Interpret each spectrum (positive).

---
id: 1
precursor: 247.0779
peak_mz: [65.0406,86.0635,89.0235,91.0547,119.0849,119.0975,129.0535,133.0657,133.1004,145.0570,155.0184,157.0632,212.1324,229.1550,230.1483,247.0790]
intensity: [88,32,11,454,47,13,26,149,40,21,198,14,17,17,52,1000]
assignment: [null,null,null,"C7H7+","C9H11+",null,null,"C9H9O+","C10H13+",null,null,null,null,null,null,"C14H15O2S+ precursor"]
Annotation: Tentative composition C14H15O2S+. (p = 0.77). Elutes at 36 s.
Chance of each structure for C14H14O2S [M+H]+: 1-methyl-4-(4-methylphenyl)sulfonylbenzene, Cc1ccc(S(=O)(=O)c2ccc(C)cc2)cc1 0.38; something else 0.62

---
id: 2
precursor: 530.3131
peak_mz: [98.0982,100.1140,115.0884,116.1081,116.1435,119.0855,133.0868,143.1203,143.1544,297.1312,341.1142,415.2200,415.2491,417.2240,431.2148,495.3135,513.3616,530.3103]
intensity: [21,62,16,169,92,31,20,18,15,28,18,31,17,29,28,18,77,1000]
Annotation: By mass alone: 143.1544 C8H19N2+, 133.0868 C6H13O3+, 119.0855 C9H11+, 116.1435 C7H18N+, 116.1081 C6H14NO+. Elutes at 32 s.

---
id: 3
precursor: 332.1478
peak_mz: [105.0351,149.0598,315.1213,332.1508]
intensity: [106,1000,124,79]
assignment: [null,"C9H9O2+","C18H19O5+","C18H22NO5+ precursor"]
Annotation: [M+NH4]+ of C18H18O5, probably Diethylene glycol dibenzoate, O=C(OCCOCCOC(=O)c1ccccc1)c1ccccc1. (p = 0.87). Elutes at 39 s.
Chance of each structure for C18H18O5 [M+NH4]+: Diethylene glycol dibenzoate, O=C(OCCOCCOC(=O)c1ccccc1)c1ccccc1 0.87; something else 0.13

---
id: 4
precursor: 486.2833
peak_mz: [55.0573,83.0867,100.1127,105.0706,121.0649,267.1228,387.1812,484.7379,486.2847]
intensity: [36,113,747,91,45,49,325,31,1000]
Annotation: By mass alone: 105.0706 C8H9+, 100.1127 C6H14N+. Ranked ion formulas (unconfirmed): C28H40NO6+ (score 0.38, explains 78%). Elutes at 30 s.

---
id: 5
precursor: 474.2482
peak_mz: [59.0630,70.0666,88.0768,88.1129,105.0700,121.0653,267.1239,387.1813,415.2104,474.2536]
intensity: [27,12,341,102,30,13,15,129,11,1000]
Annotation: Likely formula C27H31N5O3 ([M+H]+, ion C27H32N5O3+). Elutes at 30 s.

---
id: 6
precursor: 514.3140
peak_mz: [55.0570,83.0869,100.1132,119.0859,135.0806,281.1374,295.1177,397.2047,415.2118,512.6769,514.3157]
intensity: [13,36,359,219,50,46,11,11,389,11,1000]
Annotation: By mass alone: 119.0859 C9H11+, 100.1132 C6H14N+. Ranked ion formulas (unconfirmed): C30H44NO6+ (score 0.34, explains 87%). Elutes at 30 s.

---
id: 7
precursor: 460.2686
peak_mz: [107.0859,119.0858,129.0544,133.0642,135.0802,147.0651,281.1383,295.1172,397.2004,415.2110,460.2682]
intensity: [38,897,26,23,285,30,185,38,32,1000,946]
assignment: [null,"C9H11+",null,null,"C9H11O+",null,"C15H21O5+",null,null,"C24H31O6+","C26H38NO6+ precursor"]
Annotation: Tentative composition C26H38NO6+. (p = 0.59). Elutes at 33 s.

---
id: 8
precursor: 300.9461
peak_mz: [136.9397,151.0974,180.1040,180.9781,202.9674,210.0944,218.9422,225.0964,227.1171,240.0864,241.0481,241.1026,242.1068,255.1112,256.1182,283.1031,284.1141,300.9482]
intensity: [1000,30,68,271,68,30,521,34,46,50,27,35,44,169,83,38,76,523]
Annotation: Likely inorganic or metal-containing ion. (p = 0.80). Elutes at 26 s.

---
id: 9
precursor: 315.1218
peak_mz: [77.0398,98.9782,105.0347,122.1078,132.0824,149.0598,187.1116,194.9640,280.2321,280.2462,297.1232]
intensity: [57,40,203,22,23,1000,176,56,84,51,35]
assignment: [null,null,null,null,null,"C9H9O2+","C13H15O+",null,null,null,null]
Annotation: [M+H]+ of C18H18O5; best candidate, uncertain: Diethylene glycol dibenzoate, O=C(OCCOCCOC(=O)c1ccccc1)c1ccccc1. A better scan would help confirm this. (p = 0.53). Elutes at 39 s.
Chance of each structure for C18H18O5 [M+H]+: Diethylene glycol dibenzoate, O=C(OCCOCCOC(=O)c1ccccc1)c1ccccc1 0.53; something else 0.47

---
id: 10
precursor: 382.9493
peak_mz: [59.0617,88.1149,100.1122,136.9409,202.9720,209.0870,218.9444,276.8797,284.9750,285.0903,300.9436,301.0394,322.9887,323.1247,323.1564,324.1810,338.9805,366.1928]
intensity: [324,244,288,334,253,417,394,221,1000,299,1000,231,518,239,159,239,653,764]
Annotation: Likely inorganic or metal-containing ion. A better scan would help confirm this. (p = 0.71). Elutes at 27 s.

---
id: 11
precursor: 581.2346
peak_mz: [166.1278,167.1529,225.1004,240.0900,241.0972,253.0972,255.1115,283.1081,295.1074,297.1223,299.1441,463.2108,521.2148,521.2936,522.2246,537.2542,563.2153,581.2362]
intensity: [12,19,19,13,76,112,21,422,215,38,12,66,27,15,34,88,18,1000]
assignment: [null,null,null,null,"C14H13N2O2+","C15H13N2O2+","C15H15N2O2+","C16H15N2O3+","C17H15N2O3+","C17H17N2O3+",null,null,"C31H29N4O4+",null,null,null,null,"C33H33N4O6+ precursor"]
Annotation: Likely formula C33H32N4O6 ([M+H]+, ion C33H33N4O6+). (p = 0.72). Elutes at 32 s.
Chance of each structure for C33H32N4O6 [M+H]+: C#CC1=C(C)C(=O)NC1=Cc1[nH]c(C=C2N=C(C=C3NC(=O)C(C=C)=C3C)C(C)=C2CCC(=O)O)c(CCC(=O)O)c1C (in silico) 0.07; C=CC1=C(C)C(=Cc2[nH]c(C=C3NC(=O)C(C=CC(=O)O)=C3C)c(C)c2C=C)N=C1C=C1NC(=O)C(CCC(=O)O)=C1C (in silico) 0.03; something else 0.90

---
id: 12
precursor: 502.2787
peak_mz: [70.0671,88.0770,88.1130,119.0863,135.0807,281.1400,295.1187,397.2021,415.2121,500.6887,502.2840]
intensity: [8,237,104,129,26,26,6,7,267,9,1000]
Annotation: By mass alone: 119.0863 C9H11+, 88.1130 C5H14N+. Elutes at 31 s.

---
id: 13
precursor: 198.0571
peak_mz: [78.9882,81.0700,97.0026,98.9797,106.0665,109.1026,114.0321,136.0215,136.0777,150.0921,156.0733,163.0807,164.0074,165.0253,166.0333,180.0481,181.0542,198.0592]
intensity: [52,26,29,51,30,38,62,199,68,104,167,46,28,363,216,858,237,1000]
assignment: [null,null,null,null,null,null,null,"C7H6NS+",null,"C9H12NO+",null,null,null,"C8H7NOS+•","C8H8NOS+","C9H10NOS+",null,"C9H12NO2S+ precursor"]
Annotation: Tentative composition C9H12NO2S+. The call may need more than this one scan. (p = 0.84). Elutes at 28 s.

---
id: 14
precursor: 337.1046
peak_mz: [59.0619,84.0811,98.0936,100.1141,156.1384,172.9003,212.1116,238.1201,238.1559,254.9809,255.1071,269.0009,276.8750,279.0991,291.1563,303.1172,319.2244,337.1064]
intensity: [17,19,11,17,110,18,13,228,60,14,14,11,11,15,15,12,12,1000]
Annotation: Tentative composition C18H18NaO5+. Another ion of the same compound would help confirm this. Elutes at 26 s.

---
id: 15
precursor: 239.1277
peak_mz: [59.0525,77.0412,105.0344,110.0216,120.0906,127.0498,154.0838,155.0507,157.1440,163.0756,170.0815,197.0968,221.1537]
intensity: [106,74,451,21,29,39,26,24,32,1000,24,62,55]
assignment: [null,null,"C7H5O+",null,null,null,null,null,null,"C10H11O2+",null,null,null]
Annotation: Likely formula C13H18O4 ([M+H]+, ion C13H19O4+). A better scan would help confirm this. (p = 0.93). Elutes at 31 s.
Chance of each structure for C13H18O4 [M+H]+: 1-(2-hydroxypropoxy)propan-2-yl benzoate, CC(O)COCC(C)OC(=O)c1ccccc1 0.30; 3-(3-hydroxypropoxy)propyl benzoate, O=C(OCCCOCCCO)c1ccccc1 0.11; 2-(2-hydroxypropoxy)propyl benzoate, CC(O)COC(C)COC(=O)c1ccccc1 0.05; 1-(1-hydroxypropan-2-yloxy)propan-2-yl benzoate, CC(CO)OCC(C)OC(=O)c1ccccc1 0.05; 2-(1-hydroxypropan-2-yloxy)propyl benzoate, CC(CO)OC(C)COC(=O)c1ccccc1 0.03; something else 0.46

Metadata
Organism: Homo sapiens
This injection: method: reversed-phase LC-MS, positive mode, QTOF; clinical group: scleroderma, low risk of PAH; material: plasma; treatment: rest
Project: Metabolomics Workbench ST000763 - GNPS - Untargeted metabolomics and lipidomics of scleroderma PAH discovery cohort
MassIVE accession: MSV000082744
